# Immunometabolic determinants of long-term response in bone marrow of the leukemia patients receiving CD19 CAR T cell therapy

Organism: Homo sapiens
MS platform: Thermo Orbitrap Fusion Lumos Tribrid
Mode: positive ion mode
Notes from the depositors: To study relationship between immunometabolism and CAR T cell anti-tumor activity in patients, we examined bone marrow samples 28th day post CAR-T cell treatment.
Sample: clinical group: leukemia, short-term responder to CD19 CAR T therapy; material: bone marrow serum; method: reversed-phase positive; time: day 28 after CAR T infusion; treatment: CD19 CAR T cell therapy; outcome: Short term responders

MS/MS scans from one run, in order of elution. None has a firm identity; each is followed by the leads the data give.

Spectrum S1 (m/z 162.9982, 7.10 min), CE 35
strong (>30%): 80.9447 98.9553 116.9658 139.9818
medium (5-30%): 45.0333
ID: Likely inorganic or metal-containing ion. (p = 0.80)

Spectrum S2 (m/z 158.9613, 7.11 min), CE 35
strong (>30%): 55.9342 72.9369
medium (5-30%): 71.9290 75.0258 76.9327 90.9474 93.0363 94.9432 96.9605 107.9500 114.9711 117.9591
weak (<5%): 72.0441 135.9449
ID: Likely inorganic or metal-containing ion. (p = 0.80)

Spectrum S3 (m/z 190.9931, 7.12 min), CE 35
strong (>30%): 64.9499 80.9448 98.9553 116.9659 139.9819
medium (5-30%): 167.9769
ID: Likely inorganic or metal-containing ion. (p = 0.80)

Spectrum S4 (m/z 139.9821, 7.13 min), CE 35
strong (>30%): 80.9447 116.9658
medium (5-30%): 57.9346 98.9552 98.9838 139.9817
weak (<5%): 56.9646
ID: Likely inorganic or metal-containing ion. (p = 0.80)

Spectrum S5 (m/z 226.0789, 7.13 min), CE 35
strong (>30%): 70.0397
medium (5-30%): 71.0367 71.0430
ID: [M+H]+ of C10H9F2N3O; a weak lead is 1-(2,4-difluorophenyl)-2-(1,2,4-triazol-1-yl)ethanol, OC(Cn1cncn1)c1ccc(F)cc1F or something close to it. This scan alone may not settle the call. (p = 0.50).
Structure candidates for C10H9F2N3O [M+H]+, most likely first: 1-(2,4-difluorophenyl)-2-(1,2,4-triazol-1-yl)ethanol, OC(Cn1cncn1)c1ccc(F)cc1F, p=33% | not listed, p=67%

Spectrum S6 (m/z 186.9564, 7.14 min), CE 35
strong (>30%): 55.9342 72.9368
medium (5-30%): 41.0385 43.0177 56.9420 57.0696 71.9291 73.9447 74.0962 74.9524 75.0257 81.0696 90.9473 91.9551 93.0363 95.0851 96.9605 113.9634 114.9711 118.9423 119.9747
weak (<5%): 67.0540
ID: Likely inorganic or metal-containing ion. (p = 0.80)

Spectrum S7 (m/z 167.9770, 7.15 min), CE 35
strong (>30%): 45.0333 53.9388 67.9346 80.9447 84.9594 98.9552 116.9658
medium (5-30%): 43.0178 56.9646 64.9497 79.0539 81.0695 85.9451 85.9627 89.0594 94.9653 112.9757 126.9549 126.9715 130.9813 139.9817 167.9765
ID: Likely inorganic or metal-containing ion. (p = 0.80)

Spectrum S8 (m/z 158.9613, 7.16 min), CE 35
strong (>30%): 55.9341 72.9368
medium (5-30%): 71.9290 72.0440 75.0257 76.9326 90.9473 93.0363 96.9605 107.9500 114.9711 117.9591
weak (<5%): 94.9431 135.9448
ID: Likely inorganic or metal-containing ion. (p = 0.80)

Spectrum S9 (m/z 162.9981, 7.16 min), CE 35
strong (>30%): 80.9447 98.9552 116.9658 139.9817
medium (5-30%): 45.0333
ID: Likely inorganic or metal-containing ion. (p = 0.80)

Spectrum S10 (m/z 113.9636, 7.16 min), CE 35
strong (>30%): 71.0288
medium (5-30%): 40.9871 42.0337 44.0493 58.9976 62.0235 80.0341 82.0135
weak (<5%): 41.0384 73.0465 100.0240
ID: Not annotated.

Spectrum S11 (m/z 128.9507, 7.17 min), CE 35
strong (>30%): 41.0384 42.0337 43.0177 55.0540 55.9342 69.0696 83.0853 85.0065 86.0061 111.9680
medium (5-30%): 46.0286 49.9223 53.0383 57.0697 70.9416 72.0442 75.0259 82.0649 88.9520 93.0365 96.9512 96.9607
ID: Not annotated.

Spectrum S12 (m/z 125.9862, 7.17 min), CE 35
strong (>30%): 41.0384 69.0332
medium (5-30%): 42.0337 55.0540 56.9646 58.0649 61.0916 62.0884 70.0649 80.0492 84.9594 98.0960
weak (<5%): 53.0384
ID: No annotation. The spectrum may be mixed.

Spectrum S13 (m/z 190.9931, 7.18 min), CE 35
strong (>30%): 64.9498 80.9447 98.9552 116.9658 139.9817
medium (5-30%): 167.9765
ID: Likely inorganic or metal-containing ion. (p = 0.80)

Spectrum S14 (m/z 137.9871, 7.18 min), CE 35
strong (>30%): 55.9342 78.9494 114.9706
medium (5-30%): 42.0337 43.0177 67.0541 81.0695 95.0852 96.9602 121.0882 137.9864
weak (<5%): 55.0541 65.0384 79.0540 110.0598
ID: Low-mass fragments fit 43.0177 C2H3O+, 42.0337 C2H4N+.

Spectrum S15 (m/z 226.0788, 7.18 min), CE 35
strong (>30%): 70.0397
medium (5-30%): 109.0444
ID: [M+H]+ of C10H9F2N3O; a weak lead is 1-(2,4-difluorophenyl)-2-(1,2,4-triazol-1-yl)ethanol, OC(Cn1cncn1)c1ccc(F)cc1F or something close to it. Class: Benzene and substituted derivatives. (p = 0.51).
Peaks: 109.0444 = C7H6F+
Structure candidates for C10H9F2N3O [M+H]+, most likely first: 1-(2,4-difluorophenyl)-2-(1,2,4-triazol-1-yl)ethanol, OC(Cn1cncn1)c1ccc(F)cc1F, p=30% | not listed, p=70%

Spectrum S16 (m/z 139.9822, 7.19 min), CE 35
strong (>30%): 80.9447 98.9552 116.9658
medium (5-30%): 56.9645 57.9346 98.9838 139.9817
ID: Likely inorganic or metal-containing ion. (p = 0.80)

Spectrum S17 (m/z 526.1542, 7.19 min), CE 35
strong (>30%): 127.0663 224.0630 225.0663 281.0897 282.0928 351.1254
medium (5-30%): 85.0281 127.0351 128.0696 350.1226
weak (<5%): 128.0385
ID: Ion C22H23F3N5O7+, likely [M+H]+ of C22H22F3N5O7; structure open. This scan alone may not settle the call. (p = 0.81).
Peaks: 85.0281 = C4H5O2+ | 127.0663 = C6H8FN2+ | 225.0663 = C10H10FN2O3+ | 282.0928 = C14H14F2NO3+ | 350.1226 = C17H20NO7+
Structure candidates for C22H22F3N5O7 [M+H]+, most likely first: CC(c1ncncc1F)C(Cn1cncn1)(OC1OC(C(=O)O)C(O)C(O)C1O)c1ccc(F)cc1F (in silico), p=13% | not listed, p=87%

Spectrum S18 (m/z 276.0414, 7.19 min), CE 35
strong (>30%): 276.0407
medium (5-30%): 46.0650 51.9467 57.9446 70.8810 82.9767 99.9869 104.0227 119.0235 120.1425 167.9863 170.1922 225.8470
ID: Ion formula C10H11N3NaO3S+; adduct and structure open. Another ion of the same compound would help confirm this.

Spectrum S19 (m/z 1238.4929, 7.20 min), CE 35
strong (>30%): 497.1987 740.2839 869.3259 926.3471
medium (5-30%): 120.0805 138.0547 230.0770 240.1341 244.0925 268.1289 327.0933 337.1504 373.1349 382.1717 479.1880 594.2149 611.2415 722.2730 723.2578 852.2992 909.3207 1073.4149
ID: Low-mass fragments fit 138.0547 C7H8NO2+, 120.0805 C8H10N+. Possible markers: 120.0805 (phenylalanine immonium).

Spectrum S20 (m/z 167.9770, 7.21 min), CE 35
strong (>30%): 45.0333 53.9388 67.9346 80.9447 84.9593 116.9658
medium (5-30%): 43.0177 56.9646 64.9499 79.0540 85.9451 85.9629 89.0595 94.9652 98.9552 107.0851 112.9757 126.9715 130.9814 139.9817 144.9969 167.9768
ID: Likely inorganic or metal-containing ion. (p = 0.80)

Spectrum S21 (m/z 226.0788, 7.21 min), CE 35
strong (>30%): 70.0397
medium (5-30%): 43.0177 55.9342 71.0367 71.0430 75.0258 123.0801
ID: [M+H]+ of C10H9F2N3O; a weak lead is 1-(2,4-difluorophenyl)-2-(1,2,4-triazol-1-yl)ethanol, OC(Cn1cncn1)c1ccc(F)cc1F or something close to it. This scan alone may not settle the call. (p = 0.50).
Peaks: 43.0177 = C2H3O+
Structure candidates for C10H9F2N3O [M+H]+, most likely first: 1-(2,4-difluorophenyl)-2-(1,2,4-triazol-1-yl)ethanol, OC(Cn1cncn1)c1ccc(F)cc1F, p=33% | not listed, p=67%

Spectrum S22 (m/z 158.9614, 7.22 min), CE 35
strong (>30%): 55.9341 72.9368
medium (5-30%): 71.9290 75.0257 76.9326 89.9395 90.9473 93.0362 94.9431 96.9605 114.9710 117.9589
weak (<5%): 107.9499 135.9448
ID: Likely inorganic or metal-containing ion. (p = 0.80)
